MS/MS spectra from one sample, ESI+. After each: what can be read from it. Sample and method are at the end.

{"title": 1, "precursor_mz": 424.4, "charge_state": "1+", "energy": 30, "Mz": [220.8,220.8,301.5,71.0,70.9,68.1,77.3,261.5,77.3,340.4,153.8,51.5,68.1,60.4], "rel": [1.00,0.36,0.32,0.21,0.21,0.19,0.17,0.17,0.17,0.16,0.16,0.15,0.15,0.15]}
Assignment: The ion is C22H50NO6+. This scan alone may not settle the call. Eluted at 28.8 min.

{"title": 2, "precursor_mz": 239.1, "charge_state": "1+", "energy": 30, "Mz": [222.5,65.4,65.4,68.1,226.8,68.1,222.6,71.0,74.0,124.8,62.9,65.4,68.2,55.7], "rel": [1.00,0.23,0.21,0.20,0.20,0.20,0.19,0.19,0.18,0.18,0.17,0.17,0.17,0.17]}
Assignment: The ion is C10H23O6+. This scan alone may not settle the call. The spectrum may be mixed. Eluted at 28.9 min.

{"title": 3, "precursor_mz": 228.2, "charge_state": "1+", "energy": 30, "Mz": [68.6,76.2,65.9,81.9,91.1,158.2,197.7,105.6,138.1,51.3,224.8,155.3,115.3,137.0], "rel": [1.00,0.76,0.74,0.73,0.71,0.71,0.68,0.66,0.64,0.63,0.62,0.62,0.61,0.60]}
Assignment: The ion is C13H26NO2+. This scan alone may not settle the call. The spectrum may be mixed. Eluted at 28.9 min.

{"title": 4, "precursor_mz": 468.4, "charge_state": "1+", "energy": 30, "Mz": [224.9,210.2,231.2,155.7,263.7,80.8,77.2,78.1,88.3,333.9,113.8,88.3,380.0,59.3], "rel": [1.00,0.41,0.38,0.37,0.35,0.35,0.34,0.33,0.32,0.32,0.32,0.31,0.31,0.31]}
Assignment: Best ion formula, uncertain: C24H54NO7+. This scan alone may not settle the call. Eluted at 28.8 min.

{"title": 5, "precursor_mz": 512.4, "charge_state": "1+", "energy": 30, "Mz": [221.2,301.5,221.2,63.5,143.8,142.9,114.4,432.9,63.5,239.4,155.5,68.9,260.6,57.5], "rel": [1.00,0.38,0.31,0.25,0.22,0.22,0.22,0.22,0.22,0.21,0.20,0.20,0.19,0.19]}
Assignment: The ion is C26H58NO8+. This scan alone may not settle the call. Eluted at 28.9 min.

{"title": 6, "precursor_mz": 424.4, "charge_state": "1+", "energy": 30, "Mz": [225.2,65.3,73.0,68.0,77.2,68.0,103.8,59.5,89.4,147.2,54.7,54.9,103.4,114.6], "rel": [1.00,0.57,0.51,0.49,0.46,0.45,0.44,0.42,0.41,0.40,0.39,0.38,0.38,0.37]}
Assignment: The ion is C22H50NO6+. This scan alone may not settle the call. Eluted at 29.0 min.

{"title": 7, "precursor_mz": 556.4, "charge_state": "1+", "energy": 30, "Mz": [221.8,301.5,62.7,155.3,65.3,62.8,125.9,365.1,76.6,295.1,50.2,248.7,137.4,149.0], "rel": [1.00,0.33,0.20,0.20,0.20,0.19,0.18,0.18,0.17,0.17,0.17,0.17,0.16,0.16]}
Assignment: The ion is C28H62NO9+. This scan alone may not settle the call. Eluted at 28.8 min.

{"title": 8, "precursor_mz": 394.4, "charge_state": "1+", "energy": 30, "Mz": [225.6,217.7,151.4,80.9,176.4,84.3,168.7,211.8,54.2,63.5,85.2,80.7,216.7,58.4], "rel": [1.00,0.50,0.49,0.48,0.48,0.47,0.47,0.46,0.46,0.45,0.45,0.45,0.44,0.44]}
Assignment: The ion is C21H48NO5+. This scan alone may not settle the call. Eluted at 28.8 min.

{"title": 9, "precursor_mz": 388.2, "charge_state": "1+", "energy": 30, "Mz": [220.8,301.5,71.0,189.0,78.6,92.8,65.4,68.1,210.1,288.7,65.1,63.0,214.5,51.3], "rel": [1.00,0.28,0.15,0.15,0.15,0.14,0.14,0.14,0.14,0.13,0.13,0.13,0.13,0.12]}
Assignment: Best ion formula, uncertain: C22H30NO5+. This scan alone may not settle the call. Eluted at 28.9 min.

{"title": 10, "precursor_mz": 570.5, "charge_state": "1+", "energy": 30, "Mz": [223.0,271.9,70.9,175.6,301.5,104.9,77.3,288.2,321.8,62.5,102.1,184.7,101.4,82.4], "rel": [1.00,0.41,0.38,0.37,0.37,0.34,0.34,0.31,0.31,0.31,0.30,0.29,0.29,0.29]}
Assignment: The ion is C29H64NO9+. This scan alone may not settle the call. Eluted at 28.9 min.

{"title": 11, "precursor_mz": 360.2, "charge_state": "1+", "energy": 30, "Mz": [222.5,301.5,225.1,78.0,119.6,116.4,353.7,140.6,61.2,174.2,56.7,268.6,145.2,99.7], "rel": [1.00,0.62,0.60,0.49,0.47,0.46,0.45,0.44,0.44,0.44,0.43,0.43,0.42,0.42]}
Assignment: Best ion formula, uncertain: C20H26NO5+. Another ion of the same compound would help confirm this. Eluted at 28.8 min.

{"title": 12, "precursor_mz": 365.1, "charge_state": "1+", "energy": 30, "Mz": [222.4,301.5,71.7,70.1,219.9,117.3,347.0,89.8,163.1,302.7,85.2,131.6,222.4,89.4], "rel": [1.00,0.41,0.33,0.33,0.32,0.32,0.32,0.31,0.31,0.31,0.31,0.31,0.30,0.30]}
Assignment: The ion is C20H22NaO5+. Another ion of the same compound would help confirm this. Eluted at 28.9 min.

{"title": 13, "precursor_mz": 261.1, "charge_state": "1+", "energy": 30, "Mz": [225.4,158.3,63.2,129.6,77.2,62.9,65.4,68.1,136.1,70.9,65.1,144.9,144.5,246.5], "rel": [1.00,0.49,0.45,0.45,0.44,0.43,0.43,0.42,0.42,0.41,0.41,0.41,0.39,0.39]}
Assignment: The ion is C13H18NaO4+. Another ion of the same compound would help confirm this. Eluted at 28.8 min.

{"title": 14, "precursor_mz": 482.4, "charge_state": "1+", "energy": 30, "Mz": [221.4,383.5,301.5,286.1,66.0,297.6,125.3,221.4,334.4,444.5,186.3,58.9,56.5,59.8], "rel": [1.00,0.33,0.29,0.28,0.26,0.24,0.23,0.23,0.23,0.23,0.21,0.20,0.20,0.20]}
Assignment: The ion is C25H56NO7+. This scan alone may not settle the call. Eluted at 28.8 min.

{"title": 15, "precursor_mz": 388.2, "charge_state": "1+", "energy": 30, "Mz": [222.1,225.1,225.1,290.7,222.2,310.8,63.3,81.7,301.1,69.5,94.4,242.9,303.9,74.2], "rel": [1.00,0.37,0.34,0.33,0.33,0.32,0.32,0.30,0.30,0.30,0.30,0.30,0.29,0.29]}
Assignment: Best ion formula, uncertain: C22H30NO5+. This scan alone may not settle the call. Eluted at 28.8 min.

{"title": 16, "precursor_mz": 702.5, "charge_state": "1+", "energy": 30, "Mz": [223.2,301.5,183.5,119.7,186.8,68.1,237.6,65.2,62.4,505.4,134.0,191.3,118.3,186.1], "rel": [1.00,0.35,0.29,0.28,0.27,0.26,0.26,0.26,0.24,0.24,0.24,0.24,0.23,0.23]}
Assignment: The ion is C35H76NO12+. This scan alone may not settle the call. Eluted at 28.8 min.

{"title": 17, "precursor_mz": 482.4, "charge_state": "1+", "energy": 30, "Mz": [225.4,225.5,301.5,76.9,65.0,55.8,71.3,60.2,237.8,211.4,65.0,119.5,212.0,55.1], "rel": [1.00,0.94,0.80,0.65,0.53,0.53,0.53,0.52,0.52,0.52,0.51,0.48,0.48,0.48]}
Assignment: The ion is C25H56NO7+. This scan alone may not settle the call. Eluted at 28.9 min.

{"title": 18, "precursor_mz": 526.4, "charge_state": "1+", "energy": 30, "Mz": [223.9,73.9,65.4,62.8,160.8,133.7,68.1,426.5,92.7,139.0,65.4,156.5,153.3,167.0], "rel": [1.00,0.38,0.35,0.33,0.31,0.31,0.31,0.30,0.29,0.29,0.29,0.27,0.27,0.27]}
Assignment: The ion is C27H60NO8+. This scan alone may not settle the call. Eluted at 28.8 min.

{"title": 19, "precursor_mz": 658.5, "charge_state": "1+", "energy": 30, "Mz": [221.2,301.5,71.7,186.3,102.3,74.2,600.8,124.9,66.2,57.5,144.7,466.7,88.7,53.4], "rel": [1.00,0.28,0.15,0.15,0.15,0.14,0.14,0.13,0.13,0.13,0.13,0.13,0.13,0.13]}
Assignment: The ion is C33H72NO11+. This scan alone may not settle the call. Eluted at 28.9 min.

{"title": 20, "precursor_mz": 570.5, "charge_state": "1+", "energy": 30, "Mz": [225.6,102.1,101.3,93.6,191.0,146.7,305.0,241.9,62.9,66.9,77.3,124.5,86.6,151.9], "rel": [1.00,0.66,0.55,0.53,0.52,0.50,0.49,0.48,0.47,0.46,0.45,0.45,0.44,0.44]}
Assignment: The ion is C29H64NO9+. This scan alone may not settle the call. Eluted at 28.8 min.

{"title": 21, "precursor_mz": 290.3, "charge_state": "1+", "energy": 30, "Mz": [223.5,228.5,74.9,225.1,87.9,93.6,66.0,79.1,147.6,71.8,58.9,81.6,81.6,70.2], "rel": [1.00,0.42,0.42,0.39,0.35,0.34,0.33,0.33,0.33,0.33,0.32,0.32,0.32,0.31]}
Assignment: Best ion formula, uncertain: C16H36NO3+. The call may need more than this one scan. Eluted at 28.8 min.

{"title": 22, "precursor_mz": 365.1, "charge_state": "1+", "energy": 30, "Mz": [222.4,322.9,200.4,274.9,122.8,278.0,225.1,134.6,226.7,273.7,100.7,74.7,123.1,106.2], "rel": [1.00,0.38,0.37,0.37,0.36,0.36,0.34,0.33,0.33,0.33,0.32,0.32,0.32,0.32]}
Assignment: The ion is C20H22NaO5+. Another ion of the same compound would help confirm this. Eluted at 28.9 min.

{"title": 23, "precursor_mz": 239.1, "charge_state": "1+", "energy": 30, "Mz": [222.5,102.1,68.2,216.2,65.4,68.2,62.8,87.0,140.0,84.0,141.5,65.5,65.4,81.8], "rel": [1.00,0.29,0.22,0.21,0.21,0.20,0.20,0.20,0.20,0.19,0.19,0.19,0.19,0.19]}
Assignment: The ion is C10H23O6+. This scan alone may not settle the call. The spectrum may be mixed. Eluted at 28.8 min.

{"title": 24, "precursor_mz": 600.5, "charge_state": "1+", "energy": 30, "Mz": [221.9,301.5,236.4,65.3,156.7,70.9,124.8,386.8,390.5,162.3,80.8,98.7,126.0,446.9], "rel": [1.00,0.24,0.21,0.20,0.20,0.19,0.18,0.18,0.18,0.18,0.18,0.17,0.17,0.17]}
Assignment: The ion is C30H66NO10+. This scan alone may not settle the call. Eluted at 28.9 min.

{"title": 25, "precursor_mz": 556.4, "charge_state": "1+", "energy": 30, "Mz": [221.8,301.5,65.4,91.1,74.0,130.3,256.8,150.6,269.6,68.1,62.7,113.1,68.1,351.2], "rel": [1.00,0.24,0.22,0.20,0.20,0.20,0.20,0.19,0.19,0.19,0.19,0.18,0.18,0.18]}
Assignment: The ion is C28H62NO9+. This scan alone may not settle the call. Eluted at 28.9 min.

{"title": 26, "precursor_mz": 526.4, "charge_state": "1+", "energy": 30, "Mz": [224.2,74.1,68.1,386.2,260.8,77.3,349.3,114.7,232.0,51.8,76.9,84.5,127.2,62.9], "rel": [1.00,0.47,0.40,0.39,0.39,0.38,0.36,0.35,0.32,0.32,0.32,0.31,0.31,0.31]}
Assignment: The ion is C27H60NO8+. This scan alone may not settle the call. Eluted at 28.9 min.

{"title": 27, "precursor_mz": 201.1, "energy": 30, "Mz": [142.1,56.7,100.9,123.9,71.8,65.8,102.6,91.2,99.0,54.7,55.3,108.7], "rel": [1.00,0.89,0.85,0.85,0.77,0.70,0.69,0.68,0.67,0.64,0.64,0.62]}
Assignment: Best ion formula, uncertain: C8H17N4O2+. The call may need more than this one scan. Eluted at 28.9 min.

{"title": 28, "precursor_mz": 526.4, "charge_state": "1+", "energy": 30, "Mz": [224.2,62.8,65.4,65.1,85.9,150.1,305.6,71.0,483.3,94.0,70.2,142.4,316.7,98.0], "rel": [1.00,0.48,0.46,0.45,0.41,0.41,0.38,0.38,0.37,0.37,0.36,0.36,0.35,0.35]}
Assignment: The ion is C27H60NO8+. This scan alone may not settle the call. Eluted at 29.0 min.

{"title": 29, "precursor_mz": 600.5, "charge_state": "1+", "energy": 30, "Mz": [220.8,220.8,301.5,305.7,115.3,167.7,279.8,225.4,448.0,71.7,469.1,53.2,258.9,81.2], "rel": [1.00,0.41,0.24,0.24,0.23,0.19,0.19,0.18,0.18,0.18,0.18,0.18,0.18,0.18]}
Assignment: The ion is C30H66NO10+. This scan alone may not settle the call. Eluted at 28.8 min.

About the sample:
MS platform: Thermo Q Exactive HF-X Orbitrap
Study design: Lipidomics of plasma lipoprotein fractions separated by size exclusion chromatography from transgenic mice carrying human PNPLA3 I148M or wild-type PNPLA3. The aim is to compare triglyceride abundance across VLDL fractions to assess VLDL secretion differences.
Sample metadata: run type: pooled QC; method: reversed phase C30, polarity switching; chromatography: Reversed phase; Thermo Accucore C30 (150 x 2.1 mm, 2.6 µm); sec fraction: QC Pool; sample source: Plasma VLDL Fraction
Dataset: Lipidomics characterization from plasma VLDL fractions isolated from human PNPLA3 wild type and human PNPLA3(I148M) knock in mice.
